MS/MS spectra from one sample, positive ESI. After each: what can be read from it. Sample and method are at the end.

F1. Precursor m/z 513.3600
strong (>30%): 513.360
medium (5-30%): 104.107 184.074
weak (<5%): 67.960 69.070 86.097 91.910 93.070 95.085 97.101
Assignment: Low-mass fragments fit 104.107 C5H14NO+, 97.101 C7H13+, 95.085 C7H11+, 93.070 C7H9+, 86.097 C5H12N+, 69.070 C5H9+. Often a marker: 104.107 (choline); isomers are possible. Formula: undetermined. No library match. Elutes at 5.1 min.

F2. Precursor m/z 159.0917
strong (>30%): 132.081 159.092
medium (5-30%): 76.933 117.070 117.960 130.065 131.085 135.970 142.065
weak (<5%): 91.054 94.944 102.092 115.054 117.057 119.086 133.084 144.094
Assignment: Ion C10H11N2+, likely [M+H]+ of C10H10N2; structure open. Elutes at 5.6 min.
Assigned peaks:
  159.092 = C10H11N2+ (precursor)
  142.065 = C10H8N+ (loss of NH3)
  132.081 = C9H10N+ (loss of HCN)
  130.065 = C9H8N+ (loss of CH3N)
  119.086 = C9H11+ (loss of CN2)
  117.070 = C9H9+ (loss of CH2N2)
  115.054 = C9H7+ (loss of CH4N2)
  91.054 = C7H7+ (loss of C3H4N2)

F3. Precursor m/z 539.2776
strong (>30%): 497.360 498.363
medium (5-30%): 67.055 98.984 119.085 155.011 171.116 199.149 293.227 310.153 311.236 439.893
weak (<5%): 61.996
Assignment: Low-mass fragments fit 119.085 C9H11+, 67.055 C5H7+. Formula: undetermined. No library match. Elutes at 6.2 min.

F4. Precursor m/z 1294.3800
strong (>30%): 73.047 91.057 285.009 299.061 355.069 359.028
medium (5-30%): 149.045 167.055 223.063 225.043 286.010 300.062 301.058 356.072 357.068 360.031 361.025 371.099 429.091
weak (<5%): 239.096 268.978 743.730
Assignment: Reads as siloxane background ion. Elutes at 10.9 min.

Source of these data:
Organism: Mus musculus
MS platform: Q Exactive
Study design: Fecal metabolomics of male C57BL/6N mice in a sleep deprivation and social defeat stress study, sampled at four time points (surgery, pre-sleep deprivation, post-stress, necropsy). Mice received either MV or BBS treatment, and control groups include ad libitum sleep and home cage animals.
Sample metadata: latitude and longitude as deposited: 42.06 N, 87.67 W; sleep: sleep deprivation; method: C18 reverse phase, positive mode, Q Exactive; extract: methanol-water (1:1); time: pre sleep deprivation; material: stool; strain: C57BL/6N; treatment: BBS (control)
Data set: ONR Primary - Stool
